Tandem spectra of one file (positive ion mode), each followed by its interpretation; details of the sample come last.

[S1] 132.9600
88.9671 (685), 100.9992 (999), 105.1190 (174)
Reads as inorganic or metal-containing ion. A better scan would help confirm this. tR 11.7 min.

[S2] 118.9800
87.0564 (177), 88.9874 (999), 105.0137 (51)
Reads as inorganic or metal-containing ion. A better scan would help confirm this. tR 11.6 min.

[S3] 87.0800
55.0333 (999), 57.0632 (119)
Ion formula probably C5H11O+. Some main peaks are unassigned, so the spectrum may be mixed. tR 11.7 min.

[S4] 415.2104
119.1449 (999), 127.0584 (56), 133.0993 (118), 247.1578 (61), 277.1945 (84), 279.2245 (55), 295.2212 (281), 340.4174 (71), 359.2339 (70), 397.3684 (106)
Ion formula probably C24H31O6+. A better scan would help confirm this. Some main peaks are unassigned, so the spectrum may be mixed. tR 11.6 min.

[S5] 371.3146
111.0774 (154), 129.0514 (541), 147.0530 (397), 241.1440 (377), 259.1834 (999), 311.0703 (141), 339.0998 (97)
Ion formula probably C22H43O4+. A better scan would help confirm this. Some main peaks are unassigned, so the spectrum may be mixed. tR 11.6 min.

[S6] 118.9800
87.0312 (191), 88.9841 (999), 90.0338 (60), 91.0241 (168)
Reads as inorganic or metal-containing ion. A better scan would help confirm this. tR 11.7 min.

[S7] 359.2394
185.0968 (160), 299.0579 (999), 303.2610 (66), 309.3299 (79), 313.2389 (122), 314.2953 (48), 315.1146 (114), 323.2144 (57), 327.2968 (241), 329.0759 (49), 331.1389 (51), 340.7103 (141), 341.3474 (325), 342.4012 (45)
Reads as siloxane background ion. A better scan would help confirm this. tR 11.7 min.

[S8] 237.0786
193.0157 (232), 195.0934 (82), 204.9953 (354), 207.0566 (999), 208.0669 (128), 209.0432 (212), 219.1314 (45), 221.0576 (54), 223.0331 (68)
Reads as siloxane background ion. A better scan would help confirm this. tR 11.5 min.

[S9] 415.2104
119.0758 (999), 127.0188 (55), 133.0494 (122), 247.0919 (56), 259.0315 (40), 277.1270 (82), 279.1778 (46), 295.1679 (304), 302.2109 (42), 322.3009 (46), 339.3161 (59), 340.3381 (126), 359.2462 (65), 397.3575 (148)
Ion formula probably C24H31O6+. A better scan would help confirm this. Some main peaks are unassigned, so the spectrum may be mixed. tR 11.6 min.

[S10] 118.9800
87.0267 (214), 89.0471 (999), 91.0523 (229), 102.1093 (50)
Reads as inorganic or metal-containing ion. A better scan would help confirm this. tR 11.7 min.

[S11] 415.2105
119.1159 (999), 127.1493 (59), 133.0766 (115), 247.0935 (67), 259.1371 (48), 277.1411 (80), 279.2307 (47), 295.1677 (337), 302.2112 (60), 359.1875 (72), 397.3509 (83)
Ion formula probably C24H31O6+. A better scan would help confirm this. Some main peaks are unassigned, so the spectrum may be mixed. tR 11.5 min.

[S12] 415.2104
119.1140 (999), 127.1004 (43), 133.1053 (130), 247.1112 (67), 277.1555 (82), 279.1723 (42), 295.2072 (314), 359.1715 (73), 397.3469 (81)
Ion formula probably C24H31O6+. A better scan would help confirm this. Some main peaks are unassigned, so the spectrum may be mixed. tR 11.5 min.

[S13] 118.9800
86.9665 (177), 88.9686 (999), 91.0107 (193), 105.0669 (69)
Reads as inorganic or metal-containing ion. A better scan would help confirm this. tR 11.7 min.

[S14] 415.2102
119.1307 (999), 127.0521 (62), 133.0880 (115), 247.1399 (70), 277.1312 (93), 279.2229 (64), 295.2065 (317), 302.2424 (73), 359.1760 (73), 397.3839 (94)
Ion formula probably C24H31O6+. A better scan would help confirm this. Some main peaks are unassigned, so the spectrum may be mixed. tR 11.6 min.

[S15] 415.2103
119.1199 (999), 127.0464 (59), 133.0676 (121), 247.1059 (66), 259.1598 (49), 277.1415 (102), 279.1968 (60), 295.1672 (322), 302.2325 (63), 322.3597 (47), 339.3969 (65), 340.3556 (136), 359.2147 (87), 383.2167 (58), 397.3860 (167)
Ion formula probably C24H31O6+. A better scan would help confirm this. Some main peaks are unassigned, so the spectrum may be mixed. tR 11.6 min.

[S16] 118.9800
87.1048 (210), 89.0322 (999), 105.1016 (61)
Reads as inorganic or metal-containing ion. A better scan would help confirm this. tR 11.7 min.

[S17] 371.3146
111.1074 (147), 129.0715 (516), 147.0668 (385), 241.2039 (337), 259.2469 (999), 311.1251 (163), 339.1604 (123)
Ion formula probably C22H43O4+. A better scan would help confirm this. Some main peaks are unassigned, so the spectrum may be mixed. tR 11.6 min.

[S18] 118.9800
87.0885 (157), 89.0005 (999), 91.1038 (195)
Reads as inorganic or metal-containing ion. A better scan would help confirm this. tR 11.5 min.

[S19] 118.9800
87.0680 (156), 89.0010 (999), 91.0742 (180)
Reads as inorganic or metal-containing ion. A better scan would help confirm this. tR 11.6 min.

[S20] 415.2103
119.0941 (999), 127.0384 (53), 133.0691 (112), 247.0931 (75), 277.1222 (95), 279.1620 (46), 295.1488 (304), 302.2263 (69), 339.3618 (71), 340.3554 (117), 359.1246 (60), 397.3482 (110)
Ion formula probably C24H31O6+. A better scan would help confirm this. Some main peaks are unassigned, so the spectrum may be mixed. tR 11.6 min.

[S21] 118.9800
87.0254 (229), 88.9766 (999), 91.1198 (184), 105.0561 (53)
Reads as inorganic or metal-containing ion. A better scan would help confirm this. tR 11.7 min.

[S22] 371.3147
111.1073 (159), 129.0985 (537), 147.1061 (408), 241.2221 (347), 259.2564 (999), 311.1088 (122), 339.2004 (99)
Ion formula probably C22H43O4+. A better scan would help confirm this. Some main peaks are unassigned, so the spectrum may be mixed. tR 11.5 min.

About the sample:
Source: Homo sapiens
Instrument: LTQ Orbitrap Velos (Thermo Scientific)
Study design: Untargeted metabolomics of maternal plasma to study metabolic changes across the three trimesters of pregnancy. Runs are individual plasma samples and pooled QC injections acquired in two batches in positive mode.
Material: maternal plasma
Data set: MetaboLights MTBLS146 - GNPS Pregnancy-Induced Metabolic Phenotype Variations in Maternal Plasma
Tags: Homo sapiens
Accession: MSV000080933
